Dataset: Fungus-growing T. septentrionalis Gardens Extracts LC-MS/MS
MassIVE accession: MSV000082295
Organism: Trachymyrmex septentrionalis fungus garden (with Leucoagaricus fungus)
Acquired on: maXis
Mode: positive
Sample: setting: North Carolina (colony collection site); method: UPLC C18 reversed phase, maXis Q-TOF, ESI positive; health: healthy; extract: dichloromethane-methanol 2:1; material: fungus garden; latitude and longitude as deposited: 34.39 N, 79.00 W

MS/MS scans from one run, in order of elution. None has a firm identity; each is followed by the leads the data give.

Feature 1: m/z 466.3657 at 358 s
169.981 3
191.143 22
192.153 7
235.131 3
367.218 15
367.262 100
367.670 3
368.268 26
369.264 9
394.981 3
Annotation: Ranked ion formulas (unconfirmed): C24H53NO5P+ (score 0.10, explains 62%).

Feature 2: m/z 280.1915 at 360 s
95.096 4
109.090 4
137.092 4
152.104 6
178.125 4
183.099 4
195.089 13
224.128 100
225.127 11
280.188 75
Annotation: Losses from the precursor: C4H8 to 224.128. Ranked ion formulas (unconfirmed): C16H26NO3+ (score 0.31, explains 39%).

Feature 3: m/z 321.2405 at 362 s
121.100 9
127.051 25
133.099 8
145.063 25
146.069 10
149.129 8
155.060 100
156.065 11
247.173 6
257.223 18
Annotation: Tentative composition C18H34NaO3+. This ion alone may not settle the call. Some main peaks are unassigned, so the spectrum may be mixed.

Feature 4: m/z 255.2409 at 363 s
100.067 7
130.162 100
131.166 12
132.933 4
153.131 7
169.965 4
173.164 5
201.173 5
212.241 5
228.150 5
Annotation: Tentative composition C15H31N2O+. This scan alone may not settle the call. Some main peaks are unassigned, so the spectrum may be mixed.

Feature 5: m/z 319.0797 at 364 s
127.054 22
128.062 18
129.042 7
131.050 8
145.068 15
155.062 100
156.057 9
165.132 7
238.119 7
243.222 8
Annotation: Tentative composition C20H15O2S+. This scan alone may not settle the call. Some main peaks are unassigned, so the spectrum may be mixed.

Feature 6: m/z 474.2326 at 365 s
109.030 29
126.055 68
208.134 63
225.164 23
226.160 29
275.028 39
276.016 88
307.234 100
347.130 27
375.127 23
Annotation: Tentative composition C22H36NO10+.

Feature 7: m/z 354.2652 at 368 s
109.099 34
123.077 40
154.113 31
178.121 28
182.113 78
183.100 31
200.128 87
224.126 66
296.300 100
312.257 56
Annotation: The ion is C20H36NO4+. This scan alone may not settle the call. Some main peaks are unassigned, so the spectrum may be mixed.

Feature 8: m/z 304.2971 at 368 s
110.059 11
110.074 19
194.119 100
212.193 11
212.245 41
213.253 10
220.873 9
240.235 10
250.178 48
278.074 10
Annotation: Tentative composition C21H38N+. This scan alone may not settle the call. Some main peaks are unassigned, so the spectrum may be mixed.

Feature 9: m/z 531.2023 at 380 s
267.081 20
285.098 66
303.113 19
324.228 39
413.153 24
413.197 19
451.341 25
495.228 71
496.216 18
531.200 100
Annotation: Losses from the precursor: HCl to 495.228.

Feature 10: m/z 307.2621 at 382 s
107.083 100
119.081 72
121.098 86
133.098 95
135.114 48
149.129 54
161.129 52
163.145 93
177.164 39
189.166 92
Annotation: Tentative composition C20H35O2+. Some main peaks are unassigned, so the spectrum may be mixed.

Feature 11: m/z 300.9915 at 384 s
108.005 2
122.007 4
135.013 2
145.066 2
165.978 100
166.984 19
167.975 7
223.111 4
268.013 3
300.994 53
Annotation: C14H9N2S3+; most likely C14H8N2S3 as [M+H]+. No structure assigned. This scan alone may not settle the call.
Annotated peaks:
  122.007 C6H4NS+
  165.978 C7H4NS2+
  300.994 C14H9N2S3+ precursor

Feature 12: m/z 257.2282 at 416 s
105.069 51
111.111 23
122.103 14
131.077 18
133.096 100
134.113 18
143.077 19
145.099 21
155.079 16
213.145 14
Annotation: Tentative composition C19H29+. Possibly formed in the source. Some main peaks are unassigned, so the spectrum may be mixed.

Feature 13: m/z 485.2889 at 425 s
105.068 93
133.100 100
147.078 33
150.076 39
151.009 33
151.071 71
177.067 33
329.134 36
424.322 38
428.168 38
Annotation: Tentative composition C29H41O6+. This scan alone may not settle the call. Some main peaks are unassigned, so the spectrum may be mixed.

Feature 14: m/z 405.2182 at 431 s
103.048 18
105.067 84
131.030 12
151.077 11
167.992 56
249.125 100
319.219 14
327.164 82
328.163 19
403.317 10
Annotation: Tentative composition C30H29O+. This scan alone may not settle the call. Some main peaks are unassigned, so the spectrum may be mixed.

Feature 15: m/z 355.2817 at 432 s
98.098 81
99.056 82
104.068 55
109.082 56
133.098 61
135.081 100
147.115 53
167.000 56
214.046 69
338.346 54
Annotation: Small ions: 135.081 C9H11O+, 99.056 C4H7N2O+.

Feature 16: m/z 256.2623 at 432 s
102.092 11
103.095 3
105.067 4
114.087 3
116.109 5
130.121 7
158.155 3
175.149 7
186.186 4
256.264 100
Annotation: Tentative composition C16H34NO+.

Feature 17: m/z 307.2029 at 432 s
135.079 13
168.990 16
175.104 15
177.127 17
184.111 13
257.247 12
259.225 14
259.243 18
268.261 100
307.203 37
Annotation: Tentative composition C20H28NaO+. This ion alone may not settle the call. Some main peaks are unassigned, so the spectrum may be mixed.

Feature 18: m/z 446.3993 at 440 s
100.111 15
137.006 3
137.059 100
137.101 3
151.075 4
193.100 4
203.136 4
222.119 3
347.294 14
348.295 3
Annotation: Tentative composition C29H52NO2+.
Candidates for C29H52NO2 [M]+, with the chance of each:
  CCCCCCCCCCCCCCOc1ccc(C[N+](C)(C)C2CCCC2)cc1OC: 14%
  not listed: 86%
Annotated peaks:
  100.111 C6H14N+
  137.059 C8H9O2+
  347.294 C23H39O2+ (loss of C6H13N)

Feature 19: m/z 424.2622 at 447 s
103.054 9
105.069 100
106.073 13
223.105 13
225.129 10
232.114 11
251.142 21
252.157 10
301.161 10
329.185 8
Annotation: C30H34NO+; most likely C30H30O as [M+NH4]+. No structure assigned.
Candidates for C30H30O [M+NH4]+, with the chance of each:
  2,4,5-tris(1-phenylethyl)phenol, CC(c1ccccc1)c1cc(C(C)c2ccccc2)c(C(C)c2ccccc2)cc1O: 22%
  2,3,6-tris(1-phenylethyl)phenol, CC(c1ccccc1)c1ccc(C(C)c2ccccc2)c(C(C)c2ccccc2)c1O: 20%
  2,4,6-tris(1-phenylethyl)phenol, CC(c1ccccc1)c1cc(C(C)c2ccccc2)c(O)c(C(C)c2ccccc2)c1: 15%
  2,3,5-tris(1-phenylethyl)phenol, CC(c1ccccc1)c1cc(O)c(C(C)c2ccccc2)c(C(C)c2ccccc2)c1: 6%
  3,4,5-tris(1-phenylethyl)phenol, CC(c1ccccc1)c1cc(O)cc(C(C)c2ccccc2)c1C(C)c1ccccc1: 4%
  not listed: 33%
Annotated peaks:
  103.054 C8H7+
  105.069 C8H9+
  225.129 C16H17O+
  232.114 C17H14N+
  251.142 C18H19O+

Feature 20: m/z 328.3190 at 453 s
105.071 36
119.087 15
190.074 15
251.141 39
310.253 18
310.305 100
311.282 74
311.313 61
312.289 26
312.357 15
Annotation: Tentative composition C20H42NO2+.

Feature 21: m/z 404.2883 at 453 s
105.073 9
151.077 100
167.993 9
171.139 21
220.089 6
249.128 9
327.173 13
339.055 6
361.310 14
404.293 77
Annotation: Tentative composition C26H39NNaO+. This ion alone may not settle the call. Some main peaks are unassigned, so the spectrum may be mixed.

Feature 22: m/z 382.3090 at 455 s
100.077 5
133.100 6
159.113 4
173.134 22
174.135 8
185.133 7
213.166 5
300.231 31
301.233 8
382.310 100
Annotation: Tentative composition C26H40NO+.
Candidates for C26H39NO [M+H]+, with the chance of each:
  C=C1CC23CCC4C(C)(C(=O)NC5CCCCC5)CCCC4(C)C2=CCC1C3: 38%
  CC(C)c1ccc2c(c1)CCC1C(C)(CNC(=O)C3CCCC3)CCCC21C: 4%
  not listed: 58%
Annotated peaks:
  100.077 C5H10NO+
  133.100 C10H13+
  173.134 C13H17+
  185.133 C14H17+
  213.166 C16H21+
  300.231 C20H30NO+ (loss of C6H10)
  382.310 C26H40NO+ precursor

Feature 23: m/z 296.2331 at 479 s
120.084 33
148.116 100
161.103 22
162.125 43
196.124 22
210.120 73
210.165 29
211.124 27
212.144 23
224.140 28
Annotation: No confident match or formula.

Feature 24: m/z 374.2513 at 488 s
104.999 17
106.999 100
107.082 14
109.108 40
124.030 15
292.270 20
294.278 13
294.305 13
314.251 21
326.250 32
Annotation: Losses from the precursor: CH4S to 326.250.

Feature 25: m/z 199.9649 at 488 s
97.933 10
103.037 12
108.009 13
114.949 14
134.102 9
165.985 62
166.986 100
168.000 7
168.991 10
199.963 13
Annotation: Tentative composition C7H6NS3+. This scan alone may not settle the call.

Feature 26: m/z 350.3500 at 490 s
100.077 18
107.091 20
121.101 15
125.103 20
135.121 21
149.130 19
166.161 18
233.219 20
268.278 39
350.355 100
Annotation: Small ions: 100.077 C5H10NO+.

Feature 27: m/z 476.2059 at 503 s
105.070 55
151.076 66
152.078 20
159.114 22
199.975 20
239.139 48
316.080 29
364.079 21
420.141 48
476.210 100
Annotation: Small ions: 105.070 C8H9+. Ranked ion formulas (unconfirmed): C20H34N3O8S+ (score 0.09, explains 84%).

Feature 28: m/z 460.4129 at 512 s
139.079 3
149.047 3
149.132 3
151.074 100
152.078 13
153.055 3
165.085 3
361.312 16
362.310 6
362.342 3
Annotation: Tentative composition C30H54NO2+.

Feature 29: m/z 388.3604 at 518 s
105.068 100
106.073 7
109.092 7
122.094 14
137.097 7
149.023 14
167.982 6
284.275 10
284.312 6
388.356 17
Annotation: The ion is C26H46NO+. This scan alone may not settle the call. Some main peaks are unassigned, so the spectrum may be mixed.

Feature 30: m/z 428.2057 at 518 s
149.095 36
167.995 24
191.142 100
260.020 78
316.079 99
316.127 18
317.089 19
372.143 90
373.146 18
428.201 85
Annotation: Losses from the precursor: C4H8 to 372.143.

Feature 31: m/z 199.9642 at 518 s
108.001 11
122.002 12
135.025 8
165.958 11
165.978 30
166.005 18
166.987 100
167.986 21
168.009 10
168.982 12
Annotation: Tentative composition C7H6NS3+. This scan alone may not settle the call.
Annotated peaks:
  165.978 C7H4NS2+ (loss of H2S)
  166.987 C7H5NS2+•

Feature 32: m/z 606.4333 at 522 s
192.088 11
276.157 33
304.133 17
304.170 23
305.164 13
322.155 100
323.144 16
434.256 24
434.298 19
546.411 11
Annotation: Losses from the precursor: C2H4O2 to 546.411.

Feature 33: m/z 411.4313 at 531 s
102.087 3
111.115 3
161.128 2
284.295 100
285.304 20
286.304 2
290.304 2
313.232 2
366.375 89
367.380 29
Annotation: C26H55N2O+; most likely C26H54N2O as [M+H]+. No structure assigned.
Annotated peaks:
  284.295 C18H38NO+
  366.375 C24H48NO+ (loss of C2H7N)

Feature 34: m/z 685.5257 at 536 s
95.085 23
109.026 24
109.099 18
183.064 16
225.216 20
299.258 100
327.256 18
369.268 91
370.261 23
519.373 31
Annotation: Tentative composition C39H73O9+. Some main peaks are unassigned, so the spectrum may be mixed.
